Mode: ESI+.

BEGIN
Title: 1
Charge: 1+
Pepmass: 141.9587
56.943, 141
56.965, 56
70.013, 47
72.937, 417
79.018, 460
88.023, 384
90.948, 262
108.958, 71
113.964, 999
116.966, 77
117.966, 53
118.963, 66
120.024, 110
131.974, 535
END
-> Reads as inorganic or metal-containing ion. Retention time: 61 s.

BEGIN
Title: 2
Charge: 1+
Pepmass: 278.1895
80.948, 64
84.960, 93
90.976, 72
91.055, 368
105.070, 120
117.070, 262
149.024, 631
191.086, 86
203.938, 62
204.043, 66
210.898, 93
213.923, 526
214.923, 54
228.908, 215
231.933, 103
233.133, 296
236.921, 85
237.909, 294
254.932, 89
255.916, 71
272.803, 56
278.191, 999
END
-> Composition C20H24N+; not identified further. Retention time: 63 s.

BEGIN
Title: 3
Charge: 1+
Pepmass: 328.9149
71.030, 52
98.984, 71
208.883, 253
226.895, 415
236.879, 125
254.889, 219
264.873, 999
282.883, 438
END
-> Reads as inorganic or metal-containing ion. Retention time: 101 s.

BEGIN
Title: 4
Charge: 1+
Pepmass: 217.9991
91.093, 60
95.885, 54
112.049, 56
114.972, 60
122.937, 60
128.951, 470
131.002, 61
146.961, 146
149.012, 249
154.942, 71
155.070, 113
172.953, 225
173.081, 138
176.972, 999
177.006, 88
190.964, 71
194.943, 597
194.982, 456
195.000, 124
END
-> Reads as inorganic or metal-containing ion. A better scan would help confirm this. Retention time: 102 s.

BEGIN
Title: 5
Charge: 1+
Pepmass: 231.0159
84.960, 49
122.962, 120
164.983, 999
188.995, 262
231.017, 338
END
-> Reads as inorganic or metal-containing ion. Retention time: 111 s.

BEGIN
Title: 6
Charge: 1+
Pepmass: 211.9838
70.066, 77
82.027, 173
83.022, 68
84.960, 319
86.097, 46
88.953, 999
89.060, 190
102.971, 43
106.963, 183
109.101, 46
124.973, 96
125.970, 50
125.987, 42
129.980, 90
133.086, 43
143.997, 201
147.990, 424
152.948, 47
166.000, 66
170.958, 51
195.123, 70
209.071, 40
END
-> Not annotated. Retention time: 111 s.

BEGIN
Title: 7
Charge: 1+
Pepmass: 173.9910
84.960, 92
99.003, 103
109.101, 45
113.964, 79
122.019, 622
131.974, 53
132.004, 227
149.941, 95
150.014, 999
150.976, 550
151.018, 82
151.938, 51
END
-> Tentative composition C5HN3NaO3+. Another ion of the same compound would help confirm this. Some main peaks are unassigned, so the spectrum may be mixed. Retention time: 115 s.

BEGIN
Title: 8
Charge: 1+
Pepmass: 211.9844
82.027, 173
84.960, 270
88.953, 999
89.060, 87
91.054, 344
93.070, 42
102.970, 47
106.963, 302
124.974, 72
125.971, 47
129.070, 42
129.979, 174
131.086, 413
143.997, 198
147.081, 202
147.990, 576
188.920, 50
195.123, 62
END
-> Unassigned. Retention time: 140 s.

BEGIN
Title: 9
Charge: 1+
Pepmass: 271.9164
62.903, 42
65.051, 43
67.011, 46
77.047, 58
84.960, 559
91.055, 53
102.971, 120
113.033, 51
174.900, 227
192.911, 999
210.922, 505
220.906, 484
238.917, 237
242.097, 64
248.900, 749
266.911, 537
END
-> Reads as inorganic or metal-containing ion. Retention time: 186 s.

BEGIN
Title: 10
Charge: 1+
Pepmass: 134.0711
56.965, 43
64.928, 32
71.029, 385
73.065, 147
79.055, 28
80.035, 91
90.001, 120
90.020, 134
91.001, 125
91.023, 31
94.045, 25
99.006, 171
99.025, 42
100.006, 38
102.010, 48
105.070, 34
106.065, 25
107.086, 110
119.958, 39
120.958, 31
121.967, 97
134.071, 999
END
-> C7H8N3+; most likely C7H7N3 as [M+H]+. No structure assigned. Retention time: 199 s.

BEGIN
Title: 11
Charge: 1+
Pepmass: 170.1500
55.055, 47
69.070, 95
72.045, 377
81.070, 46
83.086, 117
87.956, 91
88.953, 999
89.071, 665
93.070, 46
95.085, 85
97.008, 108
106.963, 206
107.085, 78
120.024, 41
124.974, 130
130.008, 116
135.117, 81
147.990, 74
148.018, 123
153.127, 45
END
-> Unknown. Retention time: 229 s.

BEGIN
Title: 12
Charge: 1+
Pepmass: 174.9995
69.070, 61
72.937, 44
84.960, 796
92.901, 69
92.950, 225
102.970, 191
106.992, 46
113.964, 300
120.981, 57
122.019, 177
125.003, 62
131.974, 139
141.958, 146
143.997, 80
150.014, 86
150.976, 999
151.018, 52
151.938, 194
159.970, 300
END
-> Reads as inorganic or metal-containing ion. Retention time: 237 s.

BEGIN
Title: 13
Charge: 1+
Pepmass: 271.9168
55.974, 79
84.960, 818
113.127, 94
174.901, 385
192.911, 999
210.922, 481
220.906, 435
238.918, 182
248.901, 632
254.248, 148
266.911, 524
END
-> Reads as inorganic or metal-containing ion. Retention time: 238 s.

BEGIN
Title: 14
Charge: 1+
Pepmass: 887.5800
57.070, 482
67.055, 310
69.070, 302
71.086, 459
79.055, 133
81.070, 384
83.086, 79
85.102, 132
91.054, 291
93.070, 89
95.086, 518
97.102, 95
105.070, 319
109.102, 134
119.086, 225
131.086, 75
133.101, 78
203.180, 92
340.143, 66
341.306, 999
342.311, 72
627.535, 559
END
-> Small ions: 133.101 C10H13+, 131.086 C10H11+, 119.086 C9H11+, 109.102 C8H13+, 105.070 C8H9+, 97.102 C7H13+, 95.086 C7H11+, 93.070 C7H9+, 91.054 C7H7+, 85.102 C6H13+, 83.086 C6H11+, 81.070 C6H9+, 79.055 C6H7+, 71.086 C5H11+, 69.070 C5H9+, 67.055 C5H7+, 57.070 C4H9+. Possible markers: 91.054 (benzyl or tropylium). Retention time: 254 s.

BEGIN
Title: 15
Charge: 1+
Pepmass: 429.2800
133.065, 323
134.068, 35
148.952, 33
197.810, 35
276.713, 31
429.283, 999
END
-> [M+Na]+ of C21H42O7; best candidate, uncertain: C=CCOCC(C)OCC(C)OCC(C)OCC(C)OCC(C)OCC(C)O. Likely class: Organooxygen compounds. Another ion of the same compound would help confirm this. Retention time: 271 s.
Peak formulas, by exact mass: 429.283: precursor; 133.065: C9H9O+

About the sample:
MS platform: Q Exactive
Run type: blank
Method: C18 positive ESI, Q Exactive
Data set: Amerindians UrbanizationGradient
Tags: feces, urine, skin, urban
MassIVE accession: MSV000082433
